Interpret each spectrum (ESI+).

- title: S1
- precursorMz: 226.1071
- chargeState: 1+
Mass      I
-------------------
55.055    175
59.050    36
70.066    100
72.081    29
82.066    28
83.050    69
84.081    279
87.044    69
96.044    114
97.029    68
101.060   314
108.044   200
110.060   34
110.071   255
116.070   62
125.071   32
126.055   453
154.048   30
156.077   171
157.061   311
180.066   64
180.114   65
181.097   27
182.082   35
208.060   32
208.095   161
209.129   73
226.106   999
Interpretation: Ion C11H16NO4+, likely [M+H]+ of C11H15NO4; structure open. Retention 0.4 min.
Fragment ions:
55.055: C4H7+
59.050: C3H7O+
70.066: C4H8N+
72.081: C4H10N+
82.066: C5H8N+
83.050: C5H7O+
84.081: C5H10N+
87.044: C4H7O2+
96.044: C5H6NO+
97.029: C5H5O2+
101.060: C5H9O2+
108.044: C6H6NO+
110.060: C6H8NO+
116.070: C5H10NO2+
126.055: C6H8NO2+
180.066: C9H10NO3+
182.082: C9H12NO3+
226.106: C11H16NO4+ precursor

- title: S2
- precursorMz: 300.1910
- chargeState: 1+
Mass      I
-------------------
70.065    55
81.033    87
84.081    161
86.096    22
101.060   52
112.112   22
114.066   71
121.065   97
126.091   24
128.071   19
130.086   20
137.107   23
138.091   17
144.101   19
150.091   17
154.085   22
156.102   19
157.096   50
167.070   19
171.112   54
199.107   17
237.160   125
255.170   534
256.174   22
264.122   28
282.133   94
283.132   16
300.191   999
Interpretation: Tentative composition C14H26N3O4+. Another ion of the same compound would help confirm this. Retention 0.4 min.
Fragment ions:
70.065: C4H8N+
81.033: C5H5O+
84.081: C5H10N+
86.096: C5H12N+
101.060: C5H9O2+
112.112: C7H14N+
114.066: C4H8N3O+
121.065: C8H9O+
126.091: C7H12NO+
137.107: C8H13N2+
157.096: C7H13N2O2+
171.112: C8H15N2O2+
237.160: C13H21N2O2+
255.170: C13H23N2O3+
300.191: C14H26N3O4+ precursor

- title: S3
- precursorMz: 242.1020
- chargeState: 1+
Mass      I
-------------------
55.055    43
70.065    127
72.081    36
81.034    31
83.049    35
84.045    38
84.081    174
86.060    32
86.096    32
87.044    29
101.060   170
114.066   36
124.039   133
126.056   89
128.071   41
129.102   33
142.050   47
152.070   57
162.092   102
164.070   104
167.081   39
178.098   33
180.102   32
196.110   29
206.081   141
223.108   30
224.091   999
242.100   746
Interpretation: Mass differences fit H2O to 224.091, 2 H2O to 206.081. Ranked ion formulas (unconfirmed): C11H16NO5+, score 0.92. The first would be C11H15NO5 as [M+H]+. Under C11H16NO5+: main product ions: 224.091 C11H14NO4+, 206.081 C11H12NO3+, 164.070 C9H10NO2+, 162.092 C10H12NO+, 152.070 C8H10NO2+, 142.050 C6H8NO3+, 128.071 C6H10NO2+, 126.056 C6H8NO2+, 124.039 C6H6NO2+, 101.060 C5H9O2+, 84.081 C5H10N+, 70.065 C4H8N+, 55.055 C4H7+. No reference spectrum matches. Retention 0.4 min.

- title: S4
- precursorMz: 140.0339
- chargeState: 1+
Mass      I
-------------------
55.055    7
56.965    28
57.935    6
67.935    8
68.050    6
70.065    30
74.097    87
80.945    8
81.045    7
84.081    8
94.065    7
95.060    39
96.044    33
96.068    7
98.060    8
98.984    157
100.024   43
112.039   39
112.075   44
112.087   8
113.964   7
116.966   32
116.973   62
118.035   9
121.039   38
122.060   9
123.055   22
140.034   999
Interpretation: Tentative composition C6H6NO3+. Retention 0.4 min.

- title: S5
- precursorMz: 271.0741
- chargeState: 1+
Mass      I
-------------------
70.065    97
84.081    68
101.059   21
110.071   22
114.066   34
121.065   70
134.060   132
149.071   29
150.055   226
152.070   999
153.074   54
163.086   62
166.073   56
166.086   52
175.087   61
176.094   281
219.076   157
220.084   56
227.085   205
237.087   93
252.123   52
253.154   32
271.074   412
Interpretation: Tentatively Cc1ncc(CO)c(C2NC(C(=O)O)CS2)c1O (C11H14N2O4S, [M+H]+). Retention 0.4 min.
Fragment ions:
70.065: C4H8N+
84.081: C5H10N+
121.065: C8H9O+
134.060: C8H8NO+
150.055: C8H8NO2+
152.070: C8H10NO2+
163.086: C9H11N2O+
166.086: C9H12NO2+
175.087: C10H11N2O+
176.094: C10H12N2O+•
219.076: C11H11N2O3+
227.085: C10H15N2O2S+
237.087: C11H13N2O4+
271.074: C11H15N2O4S+ precursor
Ranked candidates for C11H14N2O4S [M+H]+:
Cc1ncc(CO)c(C2NC(C(=O)O)CS2)c1O 0.54
Cc1ncc(CO)c(C=NC(CS)C(=O)O)c1O (in silico) 0.07
something else 0.39

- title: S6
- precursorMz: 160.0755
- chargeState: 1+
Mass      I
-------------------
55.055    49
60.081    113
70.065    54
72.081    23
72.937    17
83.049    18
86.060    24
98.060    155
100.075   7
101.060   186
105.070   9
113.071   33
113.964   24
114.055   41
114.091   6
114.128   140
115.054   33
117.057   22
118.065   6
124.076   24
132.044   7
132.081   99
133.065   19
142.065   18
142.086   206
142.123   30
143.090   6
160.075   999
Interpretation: Ion C10H10NO+, likely [M+H]+ of C10H9NO; structure open. Retention 0.4 min.

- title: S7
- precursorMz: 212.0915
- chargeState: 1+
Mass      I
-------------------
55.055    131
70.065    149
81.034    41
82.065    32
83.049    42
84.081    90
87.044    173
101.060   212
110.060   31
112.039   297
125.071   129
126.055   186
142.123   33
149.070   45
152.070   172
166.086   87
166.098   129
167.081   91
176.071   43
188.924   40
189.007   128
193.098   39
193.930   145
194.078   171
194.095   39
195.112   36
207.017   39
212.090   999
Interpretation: Mass differences fit 2 H2O to 176.071, CH2O2 to 166.086, C2H4O2 to 152.070, C5H7NO3 to 83.049. Ranked ion formulas (unconfirmed): C10H14NO4+, score 0.88. The first would be C10H13NO4 as [M+H]+. Under C10H14NO4+: peaks explained: 176.071 C10H10NO2+, 166.086 C9H12NO2+, 152.070 C8H10NO2+, 126.055 C6H8NO2+, 112.039 C5H6NO2+, 110.060 C6H8NO+, 101.060 C5H9O2+, 87.044 C4H7O2+, 84.081 C5H10N+, 83.049 C5H7O+, 82.065 C5H8N+, 81.034 C5H5O+, 70.065 C4H8N+, 55.055 C4H7+. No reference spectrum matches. Retention 0.4 min.

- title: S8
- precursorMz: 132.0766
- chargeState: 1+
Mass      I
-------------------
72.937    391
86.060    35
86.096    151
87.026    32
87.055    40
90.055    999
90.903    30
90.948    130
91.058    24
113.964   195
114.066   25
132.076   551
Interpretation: [M+H]+ of C4H9N3O2, probably Creatine, CN(CC(=O)O)C(=N)N. Class: Carboxylic acids and derivatives. Retention 0.4 min.
Fragment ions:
87.055: C3H7N2O+
90.055: C3H8NO2+
132.076: C4H10N3O2+ precursor
Ranked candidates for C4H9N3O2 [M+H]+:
Creatine, CN(CC(=O)O)C(=N)N 0.87
something else 0.13

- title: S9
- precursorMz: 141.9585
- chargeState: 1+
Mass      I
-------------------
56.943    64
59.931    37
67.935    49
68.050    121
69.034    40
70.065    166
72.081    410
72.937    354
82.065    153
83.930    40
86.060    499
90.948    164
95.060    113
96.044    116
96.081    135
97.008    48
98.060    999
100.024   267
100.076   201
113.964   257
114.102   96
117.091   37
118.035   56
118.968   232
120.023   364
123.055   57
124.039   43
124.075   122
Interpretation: Likely iron adduct ion: FeC3H4NO2+. A better scan would help confirm this. Retention 0.5 min.

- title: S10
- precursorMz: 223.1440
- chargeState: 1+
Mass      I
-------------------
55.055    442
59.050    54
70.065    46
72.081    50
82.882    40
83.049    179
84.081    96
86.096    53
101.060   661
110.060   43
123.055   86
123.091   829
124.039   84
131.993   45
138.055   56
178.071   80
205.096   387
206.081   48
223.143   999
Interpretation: Tentative composition C12H19N2O2+. Retention 0.5 min.
Fragment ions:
55.055: C4H7+
59.050: C3H7O+
70.065: C4H8N+
72.081: C4H10N+
83.049: C5H7O+
84.081: C5H10N+
86.096: C5H12N+
101.060: C5H9O2+
110.060: C6H8NO+
123.055: C6H7N2O+
123.091: C7H11N2+
124.039: C6H6NO2+
138.055: C7H8NO2+
223.143: C12H19N2O2+ precursor

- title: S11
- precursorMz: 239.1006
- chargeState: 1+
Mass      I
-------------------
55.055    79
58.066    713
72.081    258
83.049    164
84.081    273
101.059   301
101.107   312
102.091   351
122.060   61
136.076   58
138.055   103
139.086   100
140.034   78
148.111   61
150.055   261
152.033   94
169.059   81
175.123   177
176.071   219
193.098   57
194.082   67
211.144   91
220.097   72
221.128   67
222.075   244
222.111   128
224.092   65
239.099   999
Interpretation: Mass differences fit NH3 to 222.075. Small ions: 139.086 C7H11N2O+, 138.055 C7H8NO2+, 122.060 C7H8NO+, 102.091 C5H12NO+, 101.107 C5H13N2+, 101.059 C5H9O2+, 84.081 C5H10N+, 83.049 C5H7O+, 72.081 C4H10N+, 58.066 C3H8N+, 55.055 C4H7+. Commonly read as 84.081 (lysine or pipecolate immonium), though other structures fit. Ranked ion formulas (unconfirmed): C9H16N2NaO4+, score 0.12. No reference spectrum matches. Retention 0.5 min.

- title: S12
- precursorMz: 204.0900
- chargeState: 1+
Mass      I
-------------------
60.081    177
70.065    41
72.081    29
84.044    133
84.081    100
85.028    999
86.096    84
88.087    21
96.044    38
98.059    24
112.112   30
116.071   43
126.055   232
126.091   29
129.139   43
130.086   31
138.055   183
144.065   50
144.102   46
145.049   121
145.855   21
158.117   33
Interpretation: Small ions: 138.055 C7H8NO2+, 86.096 C5H12N+, 84.081 C5H10N+, 84.044 C4H6NO+, 60.081 C3H10N+. No formula scored well. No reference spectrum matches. Retention 0.5 min.

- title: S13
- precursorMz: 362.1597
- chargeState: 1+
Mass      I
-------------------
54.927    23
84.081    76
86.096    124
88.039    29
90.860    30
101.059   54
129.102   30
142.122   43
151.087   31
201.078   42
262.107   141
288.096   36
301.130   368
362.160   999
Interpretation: Ranked ion formulas (unconfirmed): C19H24NO6+, score 0.89. Under C19H24NO6+: fragments: 262.107 C14H16NO4+, 142.122 C8H16NO+, 101.059 C5H9O2+, 88.039 C3H6NO2+, 86.096 C5H12N+, 84.081 C5H10N+. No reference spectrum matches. Retention 0.5 min.

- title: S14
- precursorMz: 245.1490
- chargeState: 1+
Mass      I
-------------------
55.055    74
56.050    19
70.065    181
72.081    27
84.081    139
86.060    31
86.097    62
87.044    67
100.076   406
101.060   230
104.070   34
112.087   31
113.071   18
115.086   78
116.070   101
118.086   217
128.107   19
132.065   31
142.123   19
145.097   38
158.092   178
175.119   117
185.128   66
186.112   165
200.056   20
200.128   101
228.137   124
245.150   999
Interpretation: Ion C11H21N2O4+, likely [M+H]+ of C11H20N2O4; structure open. Retention 0.5 min.
Fragment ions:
55.055: C4H7+
56.050: C3H6N+
70.065: C4H8N+
72.081: C4H10N+
84.081: C5H10N+
86.060: C4H8NO+
86.097: C5H12N+
87.044: C4H7O2+
100.076: C5H10NO+
101.060: C5H9O2+
104.070: C4H10NO2+
113.071: C5H9N2O+
115.086: C5H11N2O+
116.070: C5H10NO2+
118.086: C5H12NO2+
128.107: C7H14NO+
132.065: C5H10NO3+
142.123: C8H16NO+
145.097: C6H13N2O2+
185.128: C9H17N2O2+
186.112: C9H16NO3+
200.128: C10H18NO3+
245.150: C11H21N2O4+ precursor

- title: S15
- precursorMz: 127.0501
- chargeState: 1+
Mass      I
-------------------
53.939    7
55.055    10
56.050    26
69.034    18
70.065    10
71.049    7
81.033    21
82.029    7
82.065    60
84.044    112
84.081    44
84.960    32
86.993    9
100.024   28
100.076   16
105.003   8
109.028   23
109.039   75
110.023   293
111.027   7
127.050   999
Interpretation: [M+H]+ of C5H6N2O2, probably Thymine, Cc1cnc(O)nc1O. Class: Diazines. Retention 0.5 min.
Fragment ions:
56.050: C3H6N+
69.034: C4H5O+
84.044: C4H6NO+
109.039: C5H5N2O+
110.023: C5H4NO2+
127.050: C5H7N2O2+ precursor
Ranked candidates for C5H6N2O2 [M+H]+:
Thymine, Cc1cnc(O)nc1O 0.88
something else 0.12

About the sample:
Species: Rattus
Mass spectrometer: Q Exactive
Study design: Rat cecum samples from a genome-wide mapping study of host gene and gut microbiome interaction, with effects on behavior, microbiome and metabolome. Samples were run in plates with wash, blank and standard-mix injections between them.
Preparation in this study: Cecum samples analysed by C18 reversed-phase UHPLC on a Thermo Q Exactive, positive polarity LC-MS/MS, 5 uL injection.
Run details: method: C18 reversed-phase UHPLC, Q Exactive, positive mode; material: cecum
Title: SEED - Rat Cecum
